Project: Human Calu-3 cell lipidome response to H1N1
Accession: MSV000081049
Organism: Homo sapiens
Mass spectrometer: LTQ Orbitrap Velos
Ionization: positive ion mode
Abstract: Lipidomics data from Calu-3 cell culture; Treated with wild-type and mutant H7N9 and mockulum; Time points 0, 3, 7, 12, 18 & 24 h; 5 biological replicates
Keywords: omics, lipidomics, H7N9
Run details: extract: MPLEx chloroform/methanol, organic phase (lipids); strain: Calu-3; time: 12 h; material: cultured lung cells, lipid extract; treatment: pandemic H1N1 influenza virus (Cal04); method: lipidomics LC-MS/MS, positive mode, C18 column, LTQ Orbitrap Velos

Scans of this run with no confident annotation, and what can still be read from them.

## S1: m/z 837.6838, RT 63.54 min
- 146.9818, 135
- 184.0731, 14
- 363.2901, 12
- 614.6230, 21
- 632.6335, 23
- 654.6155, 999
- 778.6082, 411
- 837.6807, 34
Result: Probably SM 42:1;O2, C47H95N2O6P, as [M+Na]+. Estimated probability 0.83.
Peaks:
837.6807: precursor
778.6082: C44H86NNaO6P+ (C3H9N lost)
146.9818: C2H5NaO4P+

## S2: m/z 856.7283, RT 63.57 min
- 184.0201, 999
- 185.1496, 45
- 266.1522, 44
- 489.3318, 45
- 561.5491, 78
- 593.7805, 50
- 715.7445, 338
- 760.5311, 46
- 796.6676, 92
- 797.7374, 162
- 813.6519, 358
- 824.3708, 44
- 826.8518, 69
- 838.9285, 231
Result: Tentative composition C49H99N3O6P+. Another ion of the same compound would help confirm this.

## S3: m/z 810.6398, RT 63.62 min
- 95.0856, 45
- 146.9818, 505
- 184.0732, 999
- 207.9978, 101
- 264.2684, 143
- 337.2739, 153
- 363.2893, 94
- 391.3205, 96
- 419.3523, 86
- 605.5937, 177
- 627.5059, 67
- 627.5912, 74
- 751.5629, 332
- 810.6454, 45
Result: A weak lead: PE 42:2, C47H90NO8P, [M+H-H2O]+. A better scan would help confirm this. Estimated probability 0.66.
Peaks:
810.6454: precursor
751.5629: C44H80O7P+ (C3H9N lost)
419.3523: C27H47O3+
391.3205: C25H43O3+
363.2893: C23H39O3+
337.2739: C21H37O3+
264.2684: C18H34N+
184.0732: C5H15NO4P+
95.0856: C7H11+

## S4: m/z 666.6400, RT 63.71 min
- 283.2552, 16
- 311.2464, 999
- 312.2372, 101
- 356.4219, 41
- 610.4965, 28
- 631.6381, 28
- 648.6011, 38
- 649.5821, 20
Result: Tentative composition C42H84NO4+. Estimated probability 0.74.

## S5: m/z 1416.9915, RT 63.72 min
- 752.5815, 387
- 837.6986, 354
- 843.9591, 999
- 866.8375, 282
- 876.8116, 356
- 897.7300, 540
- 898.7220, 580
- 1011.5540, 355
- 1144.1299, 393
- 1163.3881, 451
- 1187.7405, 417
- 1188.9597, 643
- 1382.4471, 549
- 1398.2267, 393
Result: Tentative composition C77H144NO17P2+. Some main peaks are unassigned, so the spectrum may be mixed.

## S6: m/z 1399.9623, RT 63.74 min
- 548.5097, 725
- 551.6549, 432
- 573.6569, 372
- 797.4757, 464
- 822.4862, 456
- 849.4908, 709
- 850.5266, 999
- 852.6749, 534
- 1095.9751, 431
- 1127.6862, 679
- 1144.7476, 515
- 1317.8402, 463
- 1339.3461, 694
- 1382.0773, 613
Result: Tentative composition C77H141O17P2+. Another ion of the same compound would help confirm this. Some main peaks are unassigned, so the spectrum may be mixed.

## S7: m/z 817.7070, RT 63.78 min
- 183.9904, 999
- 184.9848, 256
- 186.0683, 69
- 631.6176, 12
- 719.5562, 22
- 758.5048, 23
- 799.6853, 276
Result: Tentative composition C47H96N2O6P+. The selected precursor is its M+2 isotope peak.

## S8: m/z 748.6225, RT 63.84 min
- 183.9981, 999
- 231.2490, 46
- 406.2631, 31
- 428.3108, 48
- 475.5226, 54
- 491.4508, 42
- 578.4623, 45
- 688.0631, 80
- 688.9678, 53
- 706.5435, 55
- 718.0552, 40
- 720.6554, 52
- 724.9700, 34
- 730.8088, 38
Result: Tentative composition C42H87NO7P+. A better scan would help confirm this. Some main peaks are unassigned, so the spectrum may be mixed.

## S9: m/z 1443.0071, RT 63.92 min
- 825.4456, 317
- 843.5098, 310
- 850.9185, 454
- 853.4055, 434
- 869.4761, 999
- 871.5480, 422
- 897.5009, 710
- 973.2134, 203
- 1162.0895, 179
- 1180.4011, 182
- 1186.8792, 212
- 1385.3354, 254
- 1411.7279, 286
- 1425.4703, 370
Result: Tentative composition C79H146NO17P2+. Some main peaks are unassigned, so the spectrum may be mixed.

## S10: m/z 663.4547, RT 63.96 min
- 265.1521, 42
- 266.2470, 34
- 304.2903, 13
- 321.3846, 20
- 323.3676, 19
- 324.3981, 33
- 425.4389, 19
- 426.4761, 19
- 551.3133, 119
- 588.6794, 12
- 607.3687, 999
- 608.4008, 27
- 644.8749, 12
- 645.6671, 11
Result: Composition C42H64O4P+; not identified further. A better scan would help confirm this.

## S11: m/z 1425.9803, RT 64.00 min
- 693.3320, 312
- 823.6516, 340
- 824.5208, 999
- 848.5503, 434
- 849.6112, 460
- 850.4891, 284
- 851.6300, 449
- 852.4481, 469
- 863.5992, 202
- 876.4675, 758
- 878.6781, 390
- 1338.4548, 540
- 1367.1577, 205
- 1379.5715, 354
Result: Tentative composition C79H143O17P2+. Another ion of the same compound would help confirm this. Some main peaks are unassigned, so the spectrum may be mixed.

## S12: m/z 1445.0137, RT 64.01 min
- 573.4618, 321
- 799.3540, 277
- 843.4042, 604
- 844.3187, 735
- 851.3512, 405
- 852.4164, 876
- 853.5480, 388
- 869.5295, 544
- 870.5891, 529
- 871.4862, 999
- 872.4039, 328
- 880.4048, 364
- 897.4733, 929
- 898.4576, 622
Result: Tentative composition C79H146NO17P2+. The selected precursor is its M+2 isotope peak.

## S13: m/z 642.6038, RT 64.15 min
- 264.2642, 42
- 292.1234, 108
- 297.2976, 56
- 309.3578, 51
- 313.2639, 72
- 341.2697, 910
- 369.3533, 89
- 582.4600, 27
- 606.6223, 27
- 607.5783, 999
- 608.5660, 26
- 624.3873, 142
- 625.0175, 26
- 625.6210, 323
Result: Tentative composition C39H80NO5+.

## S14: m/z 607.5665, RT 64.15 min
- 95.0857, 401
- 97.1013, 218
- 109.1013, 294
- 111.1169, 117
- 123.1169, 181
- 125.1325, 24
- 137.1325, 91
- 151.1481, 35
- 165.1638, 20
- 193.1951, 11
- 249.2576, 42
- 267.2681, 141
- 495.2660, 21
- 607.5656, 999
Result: Composition C39H75O4+; not identified further. Class: Glycerolipids. Estimated probability 1.00.
Peaks:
607.5656: precursor
267.2681: C18H35O+
249.2576: C18H33+
165.1638: C12H21+
151.1481: C11H19+
137.1325: C10H17+
125.1325: C9H17+
123.1169: C9H15+
111.1169: C8H15+
109.1013: C8H13+
97.1013: C7H13+
95.0857: C7H11+

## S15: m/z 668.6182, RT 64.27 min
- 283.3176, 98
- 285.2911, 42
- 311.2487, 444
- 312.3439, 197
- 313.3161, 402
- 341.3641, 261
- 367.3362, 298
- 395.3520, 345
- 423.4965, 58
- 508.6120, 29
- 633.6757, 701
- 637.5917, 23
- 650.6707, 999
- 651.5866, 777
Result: Tentative composition C41H82NO5+. Some main peaks are unassigned, so the spectrum may be mixed.

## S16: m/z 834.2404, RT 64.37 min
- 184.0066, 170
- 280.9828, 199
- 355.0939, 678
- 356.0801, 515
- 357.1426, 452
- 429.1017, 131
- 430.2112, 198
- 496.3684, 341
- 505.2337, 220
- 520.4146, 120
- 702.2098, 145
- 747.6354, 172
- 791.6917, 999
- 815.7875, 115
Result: Reads as siloxane background ion. A better scan would help confirm this. Estimated probability 0.93.

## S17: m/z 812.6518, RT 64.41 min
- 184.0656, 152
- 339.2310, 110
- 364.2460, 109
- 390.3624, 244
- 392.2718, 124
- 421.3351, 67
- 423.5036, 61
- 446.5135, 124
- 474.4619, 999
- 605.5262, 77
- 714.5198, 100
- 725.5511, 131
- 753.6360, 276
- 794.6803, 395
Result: Tentative composition C47H91NO7P+. A better scan would help confirm this.

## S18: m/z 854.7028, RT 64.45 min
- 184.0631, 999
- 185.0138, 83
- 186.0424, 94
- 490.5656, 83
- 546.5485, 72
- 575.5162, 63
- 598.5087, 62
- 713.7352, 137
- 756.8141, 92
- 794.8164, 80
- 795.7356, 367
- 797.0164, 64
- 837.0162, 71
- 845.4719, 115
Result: Tentative composition C50H97NO7P+. A better scan would help confirm this.

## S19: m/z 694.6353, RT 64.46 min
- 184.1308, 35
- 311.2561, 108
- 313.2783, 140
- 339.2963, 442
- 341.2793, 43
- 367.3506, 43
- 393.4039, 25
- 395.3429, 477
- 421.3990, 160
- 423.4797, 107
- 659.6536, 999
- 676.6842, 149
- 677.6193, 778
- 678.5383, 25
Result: Tentative composition C43H84NO5+. Some main peaks are unassigned, so the spectrum may be mixed.

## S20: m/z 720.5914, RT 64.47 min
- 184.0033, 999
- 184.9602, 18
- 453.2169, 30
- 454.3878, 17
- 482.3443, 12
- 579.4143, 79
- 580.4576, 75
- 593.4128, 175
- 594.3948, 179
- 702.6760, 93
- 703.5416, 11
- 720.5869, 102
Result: Tentative composition C40H83NO7P+. A better scan would help confirm this.

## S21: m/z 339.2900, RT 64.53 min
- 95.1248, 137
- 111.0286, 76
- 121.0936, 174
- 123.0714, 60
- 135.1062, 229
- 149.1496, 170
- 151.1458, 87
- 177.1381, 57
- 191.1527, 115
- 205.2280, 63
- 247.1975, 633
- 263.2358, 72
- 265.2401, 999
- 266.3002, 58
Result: Composition C21H39O3+; not identified further. A better scan would help confirm this. Some main peaks are unassigned, so the spectrum may be mixed.

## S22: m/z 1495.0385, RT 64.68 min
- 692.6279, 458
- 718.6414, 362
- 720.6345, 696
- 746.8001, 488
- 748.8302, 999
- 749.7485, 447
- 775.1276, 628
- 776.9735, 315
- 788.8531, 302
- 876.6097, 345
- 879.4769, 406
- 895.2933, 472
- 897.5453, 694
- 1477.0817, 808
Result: Tentative composition C83H150NO17P2+. A better scan would help confirm this. Some main peaks are unassigned, so the spectrum may be mixed.

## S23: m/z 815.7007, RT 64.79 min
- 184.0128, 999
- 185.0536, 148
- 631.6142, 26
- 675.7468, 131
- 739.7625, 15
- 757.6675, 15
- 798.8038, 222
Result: Tentative composition C47H96N2O6P+. Estimated probability 0.83.
Peaks:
675.7468: C46H95N2+

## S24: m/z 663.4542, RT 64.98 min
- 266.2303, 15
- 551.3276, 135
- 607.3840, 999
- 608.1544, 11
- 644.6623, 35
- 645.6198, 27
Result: Tentative composition C42H64O4P+. Some main peaks are unassigned, so the spectrum may be mixed.

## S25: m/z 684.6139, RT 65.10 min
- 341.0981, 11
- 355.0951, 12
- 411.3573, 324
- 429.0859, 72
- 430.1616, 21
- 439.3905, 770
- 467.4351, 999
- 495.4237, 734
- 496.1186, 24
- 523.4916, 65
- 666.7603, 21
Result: Tentative composition C41H82NO6+. A better scan would help confirm this.

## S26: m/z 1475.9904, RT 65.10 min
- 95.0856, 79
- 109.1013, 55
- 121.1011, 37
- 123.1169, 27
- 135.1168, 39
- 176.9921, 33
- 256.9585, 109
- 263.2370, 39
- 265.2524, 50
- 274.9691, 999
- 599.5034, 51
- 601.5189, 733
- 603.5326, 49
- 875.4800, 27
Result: Tentative composition C81H146NaO17P2+. Class: Glycerophospholipids. Estimated probability 0.71.
Peaks:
274.9691: C3H10NaO9P2+
265.2524: C18H33O+
256.9585: C3H8NaO8P2+
109.1013: C8H13+
95.0856: C7H11+

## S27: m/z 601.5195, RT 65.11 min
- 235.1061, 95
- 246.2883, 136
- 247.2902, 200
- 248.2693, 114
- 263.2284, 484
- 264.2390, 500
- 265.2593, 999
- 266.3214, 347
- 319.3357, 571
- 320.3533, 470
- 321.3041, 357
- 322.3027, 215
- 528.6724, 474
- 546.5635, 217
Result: Tentative composition C39H69O4+. A better scan would help confirm this. Some main peaks are unassigned, so the spectrum may be mixed.

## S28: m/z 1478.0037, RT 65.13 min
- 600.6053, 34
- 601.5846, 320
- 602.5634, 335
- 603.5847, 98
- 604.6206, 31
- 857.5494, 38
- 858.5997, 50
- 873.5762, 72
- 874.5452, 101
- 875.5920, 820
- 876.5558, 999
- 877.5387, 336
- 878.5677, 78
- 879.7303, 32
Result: Tentative composition C81H148NaO17P2+. A better scan would help confirm this. Some main peaks are unassigned, so the spectrum may be mixed.

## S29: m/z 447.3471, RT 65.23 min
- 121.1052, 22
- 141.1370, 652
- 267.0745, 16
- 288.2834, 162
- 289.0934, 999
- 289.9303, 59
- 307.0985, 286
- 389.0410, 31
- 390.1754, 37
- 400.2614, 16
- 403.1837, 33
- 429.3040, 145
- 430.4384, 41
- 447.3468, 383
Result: Tentative composition C28H47O4+. A better scan would help confirm this. Some main peaks are unassigned, so the spectrum may be mixed.
